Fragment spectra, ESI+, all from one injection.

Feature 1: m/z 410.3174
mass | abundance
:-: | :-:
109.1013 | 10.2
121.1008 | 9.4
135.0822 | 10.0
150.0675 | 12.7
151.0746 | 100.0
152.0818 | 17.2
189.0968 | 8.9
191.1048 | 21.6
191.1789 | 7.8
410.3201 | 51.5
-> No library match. No confident formula. By mass alone: 152.0818 C7H10N3O+, 121.1008 C9H13+, 109.1013 C8H13+. Observed at 7.8 min.

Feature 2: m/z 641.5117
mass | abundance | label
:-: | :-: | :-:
106.0497 | 32.3 | C3H8NO3+
145.0605 | 22.3 | C5H9N2O3+
237.2230 | 19.5 | 
266.2482 | 21.9 | C17H32NO+
294.2432 | 100.0 | C18H32NO2+
308.2586 | 28.8 | C19H34NO2+
312.2550 | 25.7 | C21H32N2+•
381.2768 | 31.6 | 
399.2868 | 25.4 | 
623.5007 | 26.0 | C36H67N2O6+ (loss of H2O)
-> Ion C36H69N2O7+, likely [M+H]+ of C36H68N2O7; structure open. Class: Carboxylic acids and derivatives. (p = 0.96). Observed at 8.3 min.
Chance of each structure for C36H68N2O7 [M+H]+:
  Topostin D (D640), CCCCCCCCCCCCCC(CC(=O)NCC(=O)NC(CO)C(=O)O)OC(=O)CCCCCCCCCCCC(C)C: 0.14
  CC(C)CCCCCCCCCCCC(=O)OC(CCCCCCCCCCC(C)C)CC(=O)NCC(=O)NC(CO)C(=O)O: 0.14
  NAGlySer 15:0/16:0, CCCCCCCCCCCCCCC(=O)OC(CCCCCCCC)CCCCCCC(=O)NCC(=O)NC(CO)C(=O)O: 0.04
  other: 0.68

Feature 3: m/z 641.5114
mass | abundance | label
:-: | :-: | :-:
106.0504 | 31.7 | C3H8NO3+
145.0607 | 22.5 | C5H9N2O3+
237.2212 | 44.1 | C16H29O+
266.2480 | 18.1 | C17H32NO+
294.2426 | 100.0 | C18H32NO2+
295.2462 | 19.6 | 
312.2538 | 31.5 | C18H34NO3+
381.2747 | 24.7 | C21H37N2O4+
399.2850 | 29.1 | C21H39N2O5+
623.4991 | 21.5 | C36H67N2O6+ (loss of H2O)
-> Ion C36H69N2O7+, likely [M+H]+ of C36H68N2O7; structure open. Class: Carboxylic acids and derivatives. (p = 0.99). Observed at 8.4 min.
Chance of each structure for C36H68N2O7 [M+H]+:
  Topostin D (D640), CCCCCCCCCCCCCC(CC(=O)NCC(=O)NC(CO)C(=O)O)OC(=O)CCCCCCCCCCCC(C)C: 0.14
  CC(C)CCCCCCCCCCCC(=O)OC(CCCCCCCCCCC(C)C)CC(=O)NCC(=O)NC(CO)C(=O)O: 0.14
  NAGlySer 15:0/16:0, CCCCCCCCCCCCCCC(=O)OC(CCCCCCCC)CCCCCCC(=O)NCC(=O)NC(CO)C(=O)O: 0.04
  other: 0.68

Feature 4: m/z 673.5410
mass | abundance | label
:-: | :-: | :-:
145.1003 | 10.4 | C11H13+
147.1165 | 8.7 | C11H15+
215.1798 | 9.3 | C16H23+
245.1544 | 8.8 | C16H21O2+
309.2574 | 26.4 | C23H33+
337.2515 | 14.6 | C24H33O+
355.2630 | 100.0 | C24H35O2+
356.2663 | 13.8 | 
357.2774 | 11.2 | C24H37O2+
373.2725 | 21.6 | C24H37O3+
-> Ion C42H73O6+, likely [M+H]+ of C42H72O6; structure open. Class: Steroids and steroid derivatives. (p = 0.74). Observed at 7.8 min.
Chance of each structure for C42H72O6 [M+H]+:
  CCCCCCC(O)CCCCCCCCCCC(=O)OC1CCC2(C)C(CCC3C2CC(=O)C2(C)C(C(C)CCC(=O)O)CCC32)C1 (in silico): 0.09
  CCCCCCCCC=CCCCCCCCC(=O)OC1CCC2(C)C(C1)CC(O)C1C2CC(O)C2(C)C(C(C)CCC(=O)O)CCC12: 0.03
  other: 0.88

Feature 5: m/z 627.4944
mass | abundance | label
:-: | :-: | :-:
106.0493 | 37.8 | C3H8NO3+
145.0622 | 62.9 | 
223.2055 | 38.4 | C15H27O+
237.2210 | 54.4 | C16H29O+
280.2260 | 50.0 | 
294.2443 | 100.0 | 
312.2528 | 36.8 | C18H34NO3+
381.2779 | 40.7 | 
399.2862 | 32.4 | C21H39N2O5+
609.4853 | 40.5 | C35H65N2O6+ (loss of H2O)
-> Composition C35H67N2O7+; not identified further. Class: Carboxylic acids and derivatives. (p = 1.00). Observed at 8.1 min.

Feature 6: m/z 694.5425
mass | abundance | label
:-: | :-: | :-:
158.0793 | 5.7 | 
159.1165 | 7.4 | C12H15+
175.1509 | 6.5 | 
201.1643 | 10.7 | C15H21+
215.1785 | 7.1 | C16H23+
243.1716 | 6.5 | 
321.2600 | 6.7 | 
339.2684 | 20.9 | C24H35O+
414.3002 | 100.0 | C26H40NO3+
415.3023 | 31.9 | 
-> Tentatively CCCCCC=CCC=CCCCCCCCC(=O)OC1CCC2(C)C(CCC3C2CC(O)C2(C)C(C(C)CCC(=O)NCC(=O)O)CCC32)C1 or a related isomer (C44H73NO6, [M+H-H2O]+). (p = 0.56). Observed at 8.1 min.
Chance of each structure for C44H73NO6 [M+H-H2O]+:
  CCCCCC=CCC=CCCCCCCCC(=O)OC1CCC2(C)C(CCC3C2CC(O)C2(C)C(C(C)CCC(=O)NCC(=O)O)CCC32)C1: 0.56
  other: 0.44

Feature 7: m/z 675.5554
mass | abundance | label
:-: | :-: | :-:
109.1015 | 7.8 | C8H13+
147.1177 | 8.6 | C11H15+
149.1319 | 7.4 | C11H17+
161.1298 | 8.1 | 
221.1560 | 6.9 | 
283.2618 | 15.2 | 
339.2673 | 7.8 | C24H35O+
357.2790 | 100.0 | C24H37O2+
358.2831 | 30.3 | 
538.5192 | 7.6 | 
-> Ion C42H75O6+, likely [M+H]+ of C42H74O6; structure open. Class: Steroids and steroid derivatives. (p = 0.86). Observed at 8.0 min.
Chance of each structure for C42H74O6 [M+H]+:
  CCCCCCC(O)CCCCCCCCCCC(=O)OC1CCC2(C)C(CCC3C2CC(O)C2(C)C(C(C)CCC(=O)O)CCC32)C1 (in silico): 0.08
  CCCCCCC(O)CCCCCCCCCCC(=O)OC1CCC2(C)C(C1)CC(O)C1C2CCC2(C)C(C(C)CCC(=O)O)CCC12 (in silico): 0.06
  other: 0.86

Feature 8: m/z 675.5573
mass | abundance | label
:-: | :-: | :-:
81.0704 | 5.0 | C6H9+
135.1178 | 7.1 | 
147.1168 | 7.2 | C11H15+
195.1386 | 6.5 | C12H19O2+
247.1684 | 5.2 | C16H23O2+
261.1825 | 5.2 | 
283.2621 | 15.4 | C18H35O2+
357.2785 | 100.0 | C24H37O2+
358.2813 | 24.9 | 
538.5194 | 8.9 | 
-> Ion C42H75O6+, likely [M+H]+ of C42H74O6; structure open. Class: Steroids and steroid derivatives. (p = 0.86). Observed at 8.0 min.
Chance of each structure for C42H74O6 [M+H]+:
  CCCCCCC(O)CCCCCCCCCCC(=O)OC1CCC2(C)C(CCC3C2CC(O)C2(C)C(C(C)CCC(=O)O)CCC32)C1 (in silico): 0.08
  CCCCCCC(O)CCCCCCCCCCC(=O)OC1CCC2(C)C(C1)CC(O)C1C2CCC2(C)C(C(C)CCC(=O)O)CCC12 (in silico): 0.06
  other: 0.86

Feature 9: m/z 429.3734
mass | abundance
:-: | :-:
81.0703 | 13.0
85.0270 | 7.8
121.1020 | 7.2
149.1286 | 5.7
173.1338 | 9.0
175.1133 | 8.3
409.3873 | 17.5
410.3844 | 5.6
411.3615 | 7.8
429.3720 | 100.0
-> Tentative composition C29H49O2+. Observed at 7.8 min.

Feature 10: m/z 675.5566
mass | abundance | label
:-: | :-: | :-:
121.1006 | 7.8 | C9H13+
135.1172 | 8.5 | C10H15+
147.1167 | 12.2 | C11H15+
161.1326 | 8.8 | C12H17+
283.2620 | 16.7 | 
299.2570 | 9.5 | C18H35O3+
339.2679 | 13.8 | C24H35O+
357.2780 | 100.0 | C24H37O2+
358.2841 | 23.0 | 
538.5236 | 9.2 | 
-> Ion C42H75O6+, likely [M+H]+ of C42H74O6; structure open. Class: Steroids and steroid derivatives. (p = 0.87). Observed at 8.1 min.
Chance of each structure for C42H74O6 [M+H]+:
  CCCCCCC(O)CCCCCCCCCCC(=O)OC1CCC2(C)C(CCC3C2CC(O)C2(C)C(C(C)CCC(=O)O)CCC32)C1 (in silico): 0.08
  CCCCCCC(O)CCCCCCCCCCC(=O)OC1CCC2(C)C(C1)CC(O)C1C2CCC2(C)C(C(C)CCC(=O)O)CCC12 (in silico): 0.06
  other: 0.86

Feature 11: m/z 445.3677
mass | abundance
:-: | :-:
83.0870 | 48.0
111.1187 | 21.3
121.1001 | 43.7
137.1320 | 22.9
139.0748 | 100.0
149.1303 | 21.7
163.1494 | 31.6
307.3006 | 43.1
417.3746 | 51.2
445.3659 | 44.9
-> Composition C29H49O3+; not identified further. Observed at 8.3 min.

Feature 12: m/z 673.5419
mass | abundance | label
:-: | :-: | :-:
145.1012 | 14.9 | C11H13+
215.1793 | 14.6 | C16H23+
227.1430 | 9.3 | C16H19O+
245.1546 | 11.0 | 
309.2581 | 33.8 | C23H33+
337.2524 | 17.1 | C24H33O+
355.2633 | 100.0 | C24H35O2+
356.2677 | 22.2 | 
357.2784 | 17.7 | C24H37O2+
373.2748 | 27.5 | C24H37O3+
-> Ion C42H73O6+, likely [M+H]+ of C42H72O6; structure open. Class: Steroids and steroid derivatives. (p = 0.90). Observed at 7.8 min.

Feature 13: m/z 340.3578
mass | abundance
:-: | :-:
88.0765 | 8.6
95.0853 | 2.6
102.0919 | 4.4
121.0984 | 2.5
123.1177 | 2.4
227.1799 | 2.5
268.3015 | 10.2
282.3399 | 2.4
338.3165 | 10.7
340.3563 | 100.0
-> Tentative composition C22H46NO+. A better scan would help confirm this. Observed at 8.3 min.

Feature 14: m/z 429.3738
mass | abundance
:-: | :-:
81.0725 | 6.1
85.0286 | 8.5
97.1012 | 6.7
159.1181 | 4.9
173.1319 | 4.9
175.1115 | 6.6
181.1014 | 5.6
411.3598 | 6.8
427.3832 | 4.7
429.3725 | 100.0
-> Tentative composition C29H49O2+. Observed at 7.8 min.

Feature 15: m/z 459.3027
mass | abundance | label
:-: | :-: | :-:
235.0518 | 86.8 | C12H12O3P+
236.0568 | 8.3 | 
291.1143 | 47.1 | C16H20O3P+
292.1153 | 7.2 | 
311.2954 | 7.1 | 
347.1767 | 100.0 | C20H28O3P+
348.1834 | 25.0 | 
403.2395 | 67.7 | C24H36O3P+ (loss of C4H8)
404.2459 | 15.1 | C24H37O3P+•
459.3051 | 16.8 | C28H44O3P+ precursor
-> Ion C28H44O3P+, likely [M+H]+ of C28H43O3P; structure open. Class: Benzene and substituted derivatives. (p = 0.89). Observed at 7.7 min.
Chance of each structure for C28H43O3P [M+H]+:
  bis(2,4-ditert-butylphenyl) hydrogen phosphite, CC(C)(C)c1ccc(OP(O)Oc2ccc(C(C)(C)C)cc2C(C)(C)C)c(C(C)(C)C)c1: 0.49
  bis(3,5-ditert-butylphenyl) hydrogen phosphite, CC(C)(C)c1cc(OP(O)Oc2cc(C(C)(C)C)cc(C(C)(C)C)c2)cc(C(C)(C)C)c1: 0.03
  bis(3,4-ditert-butylphenyl) hydrogen phosphite, CC(C)(C)c1ccc(OP(O)Oc2ccc(C(C)(C)C)c(C(C)(C)C)c2)cc1C(C)(C)C: 0.03
  other: 0.45

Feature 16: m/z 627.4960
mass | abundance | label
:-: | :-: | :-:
106.0496 | 42.0 | C3H8NO3+
145.0595 | 31.6 | 
237.2204 | 53.2 | C16H29O+
266.2446 | 23.6 | 
280.2273 | 27.1 | C17H30NO2+
294.2434 | 100.0 | C18H32NO2+
312.2537 | 21.4 | C18H34NO3+
381.2792 | 28.7 | 
399.2849 | 23.7 | C21H39N2O5+
609.4836 | 32.4 | C35H65N2O6+ (loss of H2O)
-> Ion C35H67N2O7+, likely [M+H]+ of C35H66N2O7; structure open. Class: Carboxylic acids and derivatives. (p = 0.98). Observed at 8.1 min.
Chance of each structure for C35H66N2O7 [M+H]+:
  CCCCCCCCCCCCCCC(=O)OC(CCCCCCC)CCCCCCC(=O)NCC(=O)NC(CO)C(=O)O: 0.07
  NAGlySer 14:0/16:0, CCCCCCCCCCCCCC(=O)OC(CCCCCCCC)CCCCCCC(=O)NCC(=O)NC(CO)C(=O)O: 0.03
  CC(C)CCCCCCCCCCC(=O)OC(CCCCCCCCCCC(C)C)CC(=O)NCC(=O)NC(CO)C(=O)O (in silico): 0.03
  other: 0.87

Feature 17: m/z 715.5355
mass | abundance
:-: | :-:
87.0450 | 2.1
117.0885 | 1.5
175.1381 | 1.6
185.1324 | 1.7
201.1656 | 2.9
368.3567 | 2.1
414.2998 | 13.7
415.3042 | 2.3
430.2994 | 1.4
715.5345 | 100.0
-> Tentative composition C38H76NaO10+. This ion alone may not settle the call. Observed at 8.3 min.

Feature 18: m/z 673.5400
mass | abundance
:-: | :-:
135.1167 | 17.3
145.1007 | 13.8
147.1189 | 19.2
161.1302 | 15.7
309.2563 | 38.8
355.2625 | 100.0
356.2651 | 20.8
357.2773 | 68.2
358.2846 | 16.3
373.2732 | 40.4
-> [M+H]+ of C42H72O6; probably CCCCCCCCC=CCCCCCCCC(=O)OC1CCC2(C)C(C1)CC(O)C1C2CC(O)C2(C)C(C(C)CCC(=O)O)CCC12 or a near isomer. Observed at 7.8 min.

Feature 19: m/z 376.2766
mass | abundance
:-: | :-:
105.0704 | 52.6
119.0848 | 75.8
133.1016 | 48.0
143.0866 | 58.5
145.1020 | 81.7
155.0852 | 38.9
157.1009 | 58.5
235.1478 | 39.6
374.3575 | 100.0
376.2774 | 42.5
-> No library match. No confident formula. By mass alone: 157.1009 C12H13+, 155.0852 C12H11+, 133.1016 C10H13+. Observed at 7.9 min.

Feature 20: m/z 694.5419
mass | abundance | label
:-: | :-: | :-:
121.0998 | 3.5 | 
135.1171 | 3.5 | 
158.0818 | 5.4 | C7H12NO3+
201.1645 | 4.6 | C15H21+
215.1798 | 6.1 | C16H23+
321.2555 | 5.0 | 
339.2697 | 11.2 | 
414.3007 | 100.0 | C26H40NO3+
415.3036 | 24.7 | 
416.3088 | 3.9 | 
-> Tentatively CCCCCC=CCC=CCCCCCCCC(=O)OC1CCC2(C)C(CCC3C2CC(O)C2(C)C(C(C)CCC(=O)NCC(=O)O)CCC32)C1 or a related isomer (C44H73NO6, [M+H-H2O]+). (p = 0.56). Observed at 8.2 min.
Chance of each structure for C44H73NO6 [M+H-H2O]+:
  CCCCCC=CCC=CCCCCCCCC(=O)OC1CCC2(C)C(CCC3C2CC(O)C2(C)C(C(C)CCC(=O)NCC(=O)O)CCC32)C1: 0.56
  other: 0.44

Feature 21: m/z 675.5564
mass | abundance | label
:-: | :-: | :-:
95.0859 | 5.1 | C7H11+
121.1007 | 5.0 | C9H13+
147.1161 | 4.7 | C11H15+
283.2632 | 10.0 | C18H35O2+
299.2592 | 17.4 | 
300.2631 | 4.4 | 
339.2673 | 4.7 | C24H35O+
357.2787 | 100.0 | C24H37O2+
358.2823 | 21.5 | 
538.5240 | 10.3 | 
-> Ion C42H75O6+, likely [M+H]+ of C42H74O6; structure open. Class: Steroids and steroid derivatives. (p = 0.85). Observed at 8.0 min.
Chance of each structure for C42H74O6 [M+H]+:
  CCCCCCC(O)CCCCCCCCCCC(=O)OC1CCC2(C)C(CCC3C2CC(O)C2(C)C(C(C)CCC(=O)O)CCC32)C1 (in silico): 0.08
  CCCCCCC(O)CCCCCCCCCCC(=O)OC1CCC2(C)C(C1)CC(O)C1C2CCC2(C)C(C(C)CCC(=O)O)CCC12 (in silico): 0.06
  other: 0.86

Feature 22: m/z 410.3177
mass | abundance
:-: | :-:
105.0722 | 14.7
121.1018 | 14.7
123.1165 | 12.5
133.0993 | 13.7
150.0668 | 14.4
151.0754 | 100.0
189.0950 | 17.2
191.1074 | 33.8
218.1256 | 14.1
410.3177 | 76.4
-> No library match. No confident formula. By mass alone: 151.0754 C9H11O2+, 123.1165 C9H15+. Observed at 7.8 min.

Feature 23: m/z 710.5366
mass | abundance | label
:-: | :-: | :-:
145.1030 | 21.7 | 
199.1479 | 16.7 | C15H19+
309.2614 | 34.3 | 
337.2540 | 20.9 | 
355.2632 | 58.0 | C24H35O2+
412.2833 | 20.9 | C26H38NO3+
414.3007 | 99.4 | C26H40NO3+
415.3070 | 19.4 | 
430.2952 | 100.0 | C26H40NO4+
431.2994 | 35.4 | 
-> Ion C44H72NO6+, likely [M+H]+ of C44H71NO6; structure open. Class: Steroids and steroid derivatives. (p = 0.90). Observed at 8.0 min.
Chance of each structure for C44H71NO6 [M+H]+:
  CCCCCC=CCC=CCCCCCCCC(=O)OC1CCC2(C)C(CCC3C2CC(=O)C2(C)C(C(C)CCC(=O)NCC(=O)O)CCC32)C1 (in silico): 0.16
  other: 0.84

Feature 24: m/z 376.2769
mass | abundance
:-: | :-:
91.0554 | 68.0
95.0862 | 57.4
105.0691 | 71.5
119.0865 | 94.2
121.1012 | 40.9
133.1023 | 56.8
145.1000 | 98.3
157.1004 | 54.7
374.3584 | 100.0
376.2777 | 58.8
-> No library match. No confident formula. By mass alone: 121.1012 C9H13+. Observed at 7.9 min.

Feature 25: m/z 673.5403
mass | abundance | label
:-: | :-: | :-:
121.1018 | 11.2 | C9H13+
145.1012 | 14.2 | C11H13+
227.1417 | 10.9 | 
245.1540 | 9.8 | C16H21O2+
309.2596 | 26.5 | 
337.2529 | 24.3 | C24H33O+
355.2625 | 100.0 | C24H35O2+
356.2656 | 18.8 | 
357.2776 | 30.2 | C24H37O2+
373.2739 | 25.7 | C24H37O3+
-> Tentatively CCCCCCCCC=CCCCCCCCC(=O)OC1CCC2(C)C(C1)CC(O)C1C2CC(O)C2(C)C(C(C)CCC(=O)O)CCC12 or a related isomer (C42H72O6, [M+H]+). Class: Steroids and steroid derivatives. (p = 0.69). Observed at 7.8 min.

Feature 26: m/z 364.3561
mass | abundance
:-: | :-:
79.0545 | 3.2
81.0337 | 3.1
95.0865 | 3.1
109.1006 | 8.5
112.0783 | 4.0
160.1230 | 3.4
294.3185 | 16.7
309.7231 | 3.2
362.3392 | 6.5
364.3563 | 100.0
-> Tentative composition C24H46NO+. A better scan would help confirm this. Observed at 8.0 min.

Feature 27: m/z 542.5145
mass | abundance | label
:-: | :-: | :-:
81.0714 | 13.4 | 
95.0863 | 21.1 | C7H11+
142.0285 | 27.3 | 
252.2682 | 45.1 | C17H34N+
256.2627 | 11.7 | C16H34NO+
270.2766 | 30.2 | 
288.2864 | 17.1 | 
506.4995 | 14.0 | 
524.5043 | 100.0 | C33H66NO3+ (loss of H2O)
525.5015 | 20.0 | 
-> Likely the lipid Cer 33:0;O3 (C33H67NO4, [M+H]+). (p = 0.75). Observed at 8.3 min.

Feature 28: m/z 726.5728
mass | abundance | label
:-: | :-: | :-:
89.0596 | 4.6 | 
133.0856 | 6.2 | 
177.1128 | 3.9 | 
311.2936 | 2.8 | 
339.3256 | 100.0 | C22H43O2+
340.3288 | 16.2 | 
341.3298 | 2.4 | 
471.4035 | 2.3 | 
709.5490 | 8.9 | 
726.5729 | 19.2 | C38H80NO11+ precursor
-> Ion C38H80NO11+, likely [M+NH4]+ of C38H76O11; structure open. (p = 0.77). Observed at 7.7 min.
Chance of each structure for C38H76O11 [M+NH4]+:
  CCCCCCCCC=CCCCCCCCCOCCOCCOCCOCCOCCOCCOCCOCCOCCOCCO: 0.23
  CCCCCCCCCCCCCCCCCCCC(=O)OCCOCCOCCOCCOCCOCCOCCOCCOCCO (in silico): 0.11
  other: 0.66

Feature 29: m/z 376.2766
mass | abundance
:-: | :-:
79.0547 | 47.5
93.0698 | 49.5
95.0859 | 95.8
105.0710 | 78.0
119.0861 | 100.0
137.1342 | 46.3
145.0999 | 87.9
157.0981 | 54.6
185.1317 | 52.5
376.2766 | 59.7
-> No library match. No confident formula. By mass alone: 119.0861 C9H11+, 95.0859 C7H11+, 93.0698 C7H9+, 79.0547 C6H7+. Observed at 7.9 min.

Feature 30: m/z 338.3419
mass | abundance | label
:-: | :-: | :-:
81.0704 | 5.7 | C6H9+
83.0863 | 12.8 | C6H11+
95.0861 | 6.0 | C7H11+
97.1018 | 11.4 | C7H13+
111.1174 | 7.5 | C8H15+
114.0915 | 6.6 | C6H12NO+
303.3053 | 14.7 | C22H39+ (loss of H2O + NH3)
321.3158 | 28.7 | C22H41O+ (loss of NH3)
322.3181 | 5.8 | 
338.3416 | 100.0 | C22H44NO+ precursor
-> A weak lead: FA 22:1 amide, C22H43NO, [M+H]+. (p = 0.51). Observed at 7.6 min.

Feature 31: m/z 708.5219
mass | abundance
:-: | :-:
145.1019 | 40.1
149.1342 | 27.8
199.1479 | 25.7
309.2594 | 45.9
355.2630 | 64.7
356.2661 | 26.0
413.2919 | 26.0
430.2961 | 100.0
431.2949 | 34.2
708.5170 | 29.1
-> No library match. No confident formula. Observed at 7.7 min.

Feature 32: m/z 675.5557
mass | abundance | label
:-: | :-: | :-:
135.1161 | 4.6 | C10H15+
147.1156 | 4.3 | 
163.1475 | 2.9 | 
221.1531 | 3.3 | 
283.2631 | 15.7 | C18H35O2+
339.2663 | 3.5 | 
357.2784 | 100.0 | C24H37O2+
358.2811 | 25.3 | 
359.2855 | 4.4 | 
538.5182 | 5.8 | 
-> Ion C42H75O6+, likely [M+H]+ of C42H74O6; structure open. Class: Steroids and steroid derivatives. (p = 0.88). Observed at 8.0 min.
Chance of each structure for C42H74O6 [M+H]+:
  CCCCCCC(O)CCCCCCCCCCC(=O)OC1CCC2(C)C(CCC3C2CC(O)C2(C)C(C(C)CCC(=O)O)CCC32)C1 (in silico): 0.08
  CCCCCCC(O)CCCCCCCCCCC(=O)OC1CCC2(C)C(C1)CC(O)C1C2CCC2(C)C(C(C)CCC(=O)O)CCC12 (in silico): 0.06
  other: 0.86

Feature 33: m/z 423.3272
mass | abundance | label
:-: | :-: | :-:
81.0712 | 68.9 | 
93.0699 | 20.3 | C7H9+
95.0850 | 17.7 | C7H11+
135.1167 | 19.6 | C10H15+
137.1350 | 19.6 | 
165.0917 | 100.0 | C10H13O2+
203.1078 | 20.1 | 
205.1230 | 32.1 | C13H17O2+
421.3506 | 17.1 | 
423.3262 | 14.7 | C29H43O2+ precursor
-> Tentative composition C29H43O2+. A better scan would help confirm this. (p = 0.82). Observed at 8.1 min.
Chance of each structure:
  Vatiquinone, CC(C)=CCCC(C)=CCCC(C)=CCCC(C)(O)CCC1=C(C)C(=O)C(C)=C(C)C1=O as [M+H-H2O]+: 0.30
  CC(C)=CCCC(C)=CC=CC(C)=CCCC1(C)CCc2c(C)c(O)c(C)c(C)c2O1 as [M+H]+: 0.07
  other: 0.63

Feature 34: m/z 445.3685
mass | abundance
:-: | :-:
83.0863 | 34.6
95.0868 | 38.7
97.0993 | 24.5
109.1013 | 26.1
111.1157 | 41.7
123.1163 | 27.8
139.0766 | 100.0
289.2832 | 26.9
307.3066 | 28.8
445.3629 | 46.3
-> Composition C29H49O3+; not identified further. A better scan would help confirm this. Observed at 8.4 min.

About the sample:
Source: Homo sapiens
Acquired on: maXis
Study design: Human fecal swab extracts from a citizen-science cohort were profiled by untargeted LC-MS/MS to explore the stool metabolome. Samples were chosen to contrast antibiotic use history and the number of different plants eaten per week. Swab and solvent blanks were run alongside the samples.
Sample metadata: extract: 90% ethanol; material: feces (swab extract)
Dataset: AMG 500 09202016
